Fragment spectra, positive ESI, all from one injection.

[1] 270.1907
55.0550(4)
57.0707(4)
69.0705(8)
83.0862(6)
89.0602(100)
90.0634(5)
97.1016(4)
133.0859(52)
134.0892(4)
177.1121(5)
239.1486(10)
[M+NH4]+ of C11H24O6; a weak lead is 2,5,8,11,14-Pentaoxahexadecan-16-ol, COCCOCCOCCOCCOCCO or something close to it. Likely class: Organooxygen compounds. Estimated probability 0.61. Retention time: 1308 s.
Candidates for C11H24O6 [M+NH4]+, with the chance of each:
- 2,5,8,11,14-Pentaoxahexadecan-16-ol, COCCOCCOCCOCCOCCO (0.41)
- something else (0.59)
Peaks:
- 177.1121 C8H17O4+ (loss of C3H11NO2)
- 133.0859 C6H13O3+
- 97.1016 C7H13+
- 89.0602 C4H9O2+
- 83.0862 C6H11+
- 69.0705 C5H9+
- 57.0707 C4H9+
- 55.0550 C4H7+

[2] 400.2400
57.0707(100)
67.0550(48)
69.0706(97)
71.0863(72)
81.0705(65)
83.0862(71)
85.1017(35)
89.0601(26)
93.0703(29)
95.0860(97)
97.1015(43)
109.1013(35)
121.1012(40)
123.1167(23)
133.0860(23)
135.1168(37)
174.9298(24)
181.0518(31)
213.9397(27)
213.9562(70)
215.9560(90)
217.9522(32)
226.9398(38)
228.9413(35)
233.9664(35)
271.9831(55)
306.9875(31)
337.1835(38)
Low-mass fragments fit 135.1168 C10H15+, 133.0860 C6H13O3+, 121.1012 C9H13+, 109.1013 C8H13+, 97.1015 C7H13+, 95.0860 C7H11+, 93.0703 C7H9+, 89.0601 C4H9O2+, 85.1017 C6H13+, 83.0862 C6H11+, 81.0705 C6H9+, 71.0863 C5H11+, 69.0706 C5H9+, 67.0550 C5H7+. Often a marker: 133.0860 (polyethylene glycol unit), 89.0601 (polyethylene glycol unit); isomers are possible. No formula scored well. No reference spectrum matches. Retention time: 1297 s.

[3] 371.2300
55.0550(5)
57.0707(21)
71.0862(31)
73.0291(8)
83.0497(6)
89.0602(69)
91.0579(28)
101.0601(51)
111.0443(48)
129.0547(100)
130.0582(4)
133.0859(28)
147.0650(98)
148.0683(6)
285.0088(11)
Low-mass fragments fit 129.0547 C6H9O3+, 111.0443 C6H7O2+, 101.0601 C5H9O2+, 89.0602 C4H9O2+, 83.0497 C5H7O+, 73.0291 C3H5O2+, 71.0862 C5H11+. Often a marker: 89.0602 (polyethylene glycol unit); isomers are possible. No formula scored well. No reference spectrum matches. Retention time: 1305 s.

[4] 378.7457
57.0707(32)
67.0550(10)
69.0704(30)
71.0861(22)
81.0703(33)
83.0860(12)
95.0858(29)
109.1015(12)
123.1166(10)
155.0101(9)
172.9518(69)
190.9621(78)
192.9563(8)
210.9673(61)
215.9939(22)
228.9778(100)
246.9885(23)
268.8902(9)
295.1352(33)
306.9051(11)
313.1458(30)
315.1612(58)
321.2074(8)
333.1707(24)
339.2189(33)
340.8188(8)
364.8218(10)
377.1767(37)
Low-mass fragments fit 109.1015 C8H13+, 95.0858 C7H11+, 83.0860 C6H11+, 81.0703 C6H9+, 71.0861 C5H11+, 69.0704 C5H9+, 67.0550 C5H7+. No formula scored well. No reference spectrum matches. Retention time: 1306 s.

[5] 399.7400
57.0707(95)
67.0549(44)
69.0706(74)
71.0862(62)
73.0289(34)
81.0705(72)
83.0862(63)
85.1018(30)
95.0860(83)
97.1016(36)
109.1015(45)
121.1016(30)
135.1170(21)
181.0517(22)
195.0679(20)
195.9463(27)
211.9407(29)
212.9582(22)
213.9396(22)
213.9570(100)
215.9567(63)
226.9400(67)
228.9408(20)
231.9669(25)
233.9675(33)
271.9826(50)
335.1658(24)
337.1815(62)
Low-mass fragments fit 135.1170 C10H15+, 121.1016 C9H13+, 109.1015 C8H13+, 97.1016 C7H13+, 95.0860 C7H11+, 85.1018 C6H13+, 83.0862 C6H11+, 81.0705 C6H9+, 73.0289 C3H5O2+, 71.0862 C5H11+, 69.0706 C5H9+, 67.0549 C5H7+. No formula scored well. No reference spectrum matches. Retention time: 1301 s.

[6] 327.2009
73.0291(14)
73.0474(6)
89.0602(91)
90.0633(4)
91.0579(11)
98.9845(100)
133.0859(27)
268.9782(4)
The ion is C14H31O8+. Likely class: Organooxygen compounds. Estimated probability 1.00. Retention time: 1295 s.
Peaks:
- 133.0859 C6H13O3+
- 89.0602 C4H9O2+
- 73.0291 C3H5O2+

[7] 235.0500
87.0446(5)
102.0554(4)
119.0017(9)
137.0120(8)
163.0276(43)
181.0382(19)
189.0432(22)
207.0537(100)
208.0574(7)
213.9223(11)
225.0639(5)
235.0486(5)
Likely metal adduct ion. Estimated probability 0.90. Retention time: 1305 s.

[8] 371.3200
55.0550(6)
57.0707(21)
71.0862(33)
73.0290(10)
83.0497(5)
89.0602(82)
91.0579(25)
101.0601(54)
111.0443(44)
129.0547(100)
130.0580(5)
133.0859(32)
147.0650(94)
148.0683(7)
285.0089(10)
Low-mass fragments fit 133.0859 C6H13O3+, 129.0547 C6H9O3+, 111.0443 C6H7O2+, 101.0601 C5H9O2+, 89.0602 C4H9O2+, 83.0497 C5H7O+, 73.0290 C3H5O2+, 71.0862 C5H11+. Often a marker: 133.0859 (polyethylene glycol unit), 89.0602 (polyethylene glycol unit); isomers are possible. No formula scored well. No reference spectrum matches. Retention time: 1299 s.

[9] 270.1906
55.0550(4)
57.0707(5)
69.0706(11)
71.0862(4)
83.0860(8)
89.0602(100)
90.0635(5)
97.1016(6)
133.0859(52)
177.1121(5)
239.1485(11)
[M+NH4]+ of C11H24O6; a weak lead is 2,5,8,11,14-Pentaoxahexadecan-16-ol, COCCOCCOCCOCCOCCO or something close to it. Estimated probability 0.61. Retention time: 1295 s.
Candidates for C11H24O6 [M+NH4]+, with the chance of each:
- 2,5,8,11,14-Pentaoxahexadecan-16-ol, COCCOCCOCCOCCOCCO (0.41)
- something else (0.59)
Peaks:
- 177.1121 C8H17O4+ (loss of C3H11NO2)
- 133.0859 C6H13O3+
- 97.1016 C7H13+
- 89.0602 C4H9O2+
- 83.0860 C6H11+
- 71.0862 C5H11+
- 69.0706 C5H9+
- 57.0707 C4H9+
- 55.0550 C4H7+

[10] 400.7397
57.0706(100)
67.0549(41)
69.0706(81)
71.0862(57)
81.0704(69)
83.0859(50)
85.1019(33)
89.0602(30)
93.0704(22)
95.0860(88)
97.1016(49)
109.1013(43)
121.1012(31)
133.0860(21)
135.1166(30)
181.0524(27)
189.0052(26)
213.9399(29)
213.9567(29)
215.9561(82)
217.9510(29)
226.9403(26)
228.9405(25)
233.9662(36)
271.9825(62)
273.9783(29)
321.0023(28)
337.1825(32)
Low-mass fragments fit 133.0860 C6H13O3+, 121.1012 C9H13+, 109.1013 C8H13+, 97.1016 C7H13+, 95.0860 C7H11+, 93.0704 C7H9+, 89.0602 C4H9O2+, 85.1019 C6H13+, 83.0859 C6H11+, 81.0704 C6H9+, 71.0862 C5H11+, 69.0706 C5H9+, 67.0549 C5H7+, 57.0706 C4H9+. Often a marker: 133.0860 (polyethylene glycol unit), 89.0602 (polyethylene glycol unit); isomers are possible. No formula scored well. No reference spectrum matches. Retention time: 1295 s.

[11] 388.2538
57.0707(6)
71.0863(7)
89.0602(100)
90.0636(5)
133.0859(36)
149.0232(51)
[M+NH4]+ of C16H34O9; probably Octaethylene glycol, OCCOCCOCCOCCOCCOCCOCCOCCO or a near isomer. Estimated probability 0.89. Retention time: 1297 s.
Candidates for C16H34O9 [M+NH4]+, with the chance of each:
- Octaethylene glycol, OCCOCCOCCOCCOCCOCCOCCOCCO (0.34)
- something else (0.66)
Peaks:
- 149.0232 C8H5O3+
- 133.0859 C6H13O3+
- 89.0602 C4H9O2+
- 71.0863 C5H11+
- 57.0707 C4H9+

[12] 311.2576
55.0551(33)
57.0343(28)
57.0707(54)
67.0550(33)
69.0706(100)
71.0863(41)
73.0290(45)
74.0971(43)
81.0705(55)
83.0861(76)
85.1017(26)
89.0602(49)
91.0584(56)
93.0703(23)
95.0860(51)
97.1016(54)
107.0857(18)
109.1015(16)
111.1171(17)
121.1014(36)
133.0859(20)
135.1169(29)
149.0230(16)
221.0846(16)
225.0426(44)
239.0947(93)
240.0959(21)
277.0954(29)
A weak lead: MG 16:1, C19H36O4, [M+H-H2O]+. Estimated probability 0.68. Retention time: 1298 s.
Peaks:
- 135.1169 C10H15+
- 121.1014 C9H13+
- 111.1171 C8H15+
- 109.1015 C8H13+
- 107.0857 C8H11+
- 97.1016 C7H13+
- 95.0860 C7H11+
- 93.0703 C7H9+
- 85.1017 C6H13+
- 83.0861 C6H11+
- 81.0705 C6H9+
- 73.0290 C3H5O2+
- 71.0863 C5H11+
- 69.0706 C5H9+
- 67.0550 C5H7+
- 57.0707 C4H9+
- 57.0343 C3H5O+
- 55.0551 C4H7+

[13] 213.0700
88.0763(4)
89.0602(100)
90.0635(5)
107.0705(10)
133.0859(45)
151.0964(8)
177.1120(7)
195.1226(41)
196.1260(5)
No formula scored well. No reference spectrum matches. Retention time: 1303 s.

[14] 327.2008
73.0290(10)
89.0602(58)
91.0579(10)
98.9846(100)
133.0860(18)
The ion is C14H31O8+. Much of the strong signal is not assigned to this ion. Retention time: 1301 s.

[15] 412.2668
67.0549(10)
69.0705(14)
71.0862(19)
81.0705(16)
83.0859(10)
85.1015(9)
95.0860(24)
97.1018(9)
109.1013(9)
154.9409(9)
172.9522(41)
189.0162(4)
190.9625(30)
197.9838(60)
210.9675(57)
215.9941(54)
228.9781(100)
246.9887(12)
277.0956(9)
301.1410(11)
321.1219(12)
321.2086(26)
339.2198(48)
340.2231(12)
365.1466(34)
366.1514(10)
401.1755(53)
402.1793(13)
Low-mass fragments fit 109.1013 C8H13+, 97.1018 C7H13+, 95.0860 C7H11+, 85.1015 C6H13+, 83.0859 C6H11+, 81.0705 C6H9+, 71.0862 C5H11+, 69.0705 C5H9+, 67.0549 C5H7+. No formula scored well. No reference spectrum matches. Retention time: 1297 s.

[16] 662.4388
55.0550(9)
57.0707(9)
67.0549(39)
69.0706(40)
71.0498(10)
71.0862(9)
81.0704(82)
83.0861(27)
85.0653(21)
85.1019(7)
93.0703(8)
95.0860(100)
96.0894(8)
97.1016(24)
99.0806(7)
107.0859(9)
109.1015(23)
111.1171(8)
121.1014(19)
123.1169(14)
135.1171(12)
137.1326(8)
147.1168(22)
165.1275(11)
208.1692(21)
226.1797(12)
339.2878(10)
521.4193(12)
Best ion formula, uncertain: C34H65NO9P+. Estimated probability 0.71. Retention time: 1305 s.
Peaks:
- 165.1275 C11H17O+
- 147.1168 C11H15+
- 137.1326 C10H17+
- 135.1171 C10H15+
- 123.1169 C9H15+
- 121.1014 C9H13+
- 111.1171 C8H15+
- 109.1015 C8H13+
- 107.0859 C8H11+
- 99.0806 C6H11O+
- 97.1016 C7H13+
- 95.0860 C7H11+
- 93.0703 C7H9+
- 85.1019 C6H13+
- 85.0653 C5H9O+
- 83.0861 C6H11+
- 81.0704 C6H9+
- 71.0862 C5H11+
- 71.0498 C4H7O+
- 69.0706 C5H9+
- 67.0549 C5H7+
- 57.0707 C4H9+
- 55.0550 C4H7+

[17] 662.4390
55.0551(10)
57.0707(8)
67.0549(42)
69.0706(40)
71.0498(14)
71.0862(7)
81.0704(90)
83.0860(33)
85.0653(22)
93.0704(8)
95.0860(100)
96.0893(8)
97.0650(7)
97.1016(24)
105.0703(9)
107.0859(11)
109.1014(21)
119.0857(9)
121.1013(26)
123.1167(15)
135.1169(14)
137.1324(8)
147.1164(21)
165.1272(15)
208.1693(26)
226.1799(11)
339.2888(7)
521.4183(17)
Best ion formula, uncertain: C34H65NO9P+. Estimated probability 0.71. Retention time: 1301 s.
Peaks:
- 165.1272 C11H17O+
- 147.1164 C11H15+
- 137.1324 C10H17+
- 135.1169 C10H15+
- 123.1167 C9H15+
- 121.1013 C9H13+
- 119.0857 C9H11+
- 109.1014 C8H13+
- 107.0859 C8H11+
- 105.0703 C8H9+
- 97.1016 C7H13+
- 97.0650 C6H9O+
- 95.0860 C7H11+
- 93.0704 C7H9+
- 85.0653 C5H9O+
- 83.0860 C6H11+
- 81.0704 C6H9+
- 71.0862 C5H11+
- 71.0498 C4H7O+
- 69.0706 C5H9+
- 67.0549 C5H7+
- 57.0707 C4H9+
- 55.0551 C4H7+

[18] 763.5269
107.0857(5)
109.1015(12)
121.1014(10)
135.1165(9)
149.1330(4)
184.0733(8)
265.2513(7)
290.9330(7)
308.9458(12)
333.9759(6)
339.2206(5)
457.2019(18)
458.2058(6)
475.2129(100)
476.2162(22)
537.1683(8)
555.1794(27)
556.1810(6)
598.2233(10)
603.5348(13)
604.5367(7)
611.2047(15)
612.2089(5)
Low-mass fragments fit 121.1014 C9H13+, 109.1015 C8H13+. No formula scored well. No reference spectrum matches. Retention time: 1303 s.

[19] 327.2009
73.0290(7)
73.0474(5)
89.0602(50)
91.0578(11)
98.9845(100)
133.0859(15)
The ion is C14H31O8+. Much of the strong signal is not assigned to this ion. Retention time: 1307 s.

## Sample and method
Source: Theonella swinhoei
MS platform: Q Exactive
Preparation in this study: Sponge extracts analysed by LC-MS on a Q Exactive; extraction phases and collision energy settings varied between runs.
Data set: Theonella swinhoei (white chemotype)
Accession: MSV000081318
